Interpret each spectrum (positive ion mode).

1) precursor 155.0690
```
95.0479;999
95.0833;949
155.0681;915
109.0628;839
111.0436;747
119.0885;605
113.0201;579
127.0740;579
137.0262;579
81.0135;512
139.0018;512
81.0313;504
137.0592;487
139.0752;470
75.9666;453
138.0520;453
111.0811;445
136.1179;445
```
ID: Losses from the precursor: CO to 127.0740, CH2O2 to 109.0628, C2H4O2 to 95.0479. Formula: undetermined. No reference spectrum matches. RT = 1.2 min

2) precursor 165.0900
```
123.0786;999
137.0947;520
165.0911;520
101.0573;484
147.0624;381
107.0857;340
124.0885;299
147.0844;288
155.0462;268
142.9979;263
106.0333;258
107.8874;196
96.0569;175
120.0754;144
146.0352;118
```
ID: Losses from the precursor: CO to 137.0947, C2H2O to 123.0786. Small ions: 107.0857 C8H11+. Formula: undetermined. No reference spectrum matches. RT = 1.2 min

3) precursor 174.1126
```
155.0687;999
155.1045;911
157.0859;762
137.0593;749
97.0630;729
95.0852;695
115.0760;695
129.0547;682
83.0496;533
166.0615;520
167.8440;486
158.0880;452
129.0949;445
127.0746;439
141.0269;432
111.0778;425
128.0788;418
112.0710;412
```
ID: Composition C8H16NO3+; not identified further. Some main peaks are unassigned, so the spectrum may be mixed. RT = 1.2 min

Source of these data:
Species: Homo sapiens
Mass spectrometer: maXis
Preparation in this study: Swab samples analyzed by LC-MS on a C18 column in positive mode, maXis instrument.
Method: C18 column, positive mode, maXis
Material: skin swab, hand
Project: Surferbiome London
Repository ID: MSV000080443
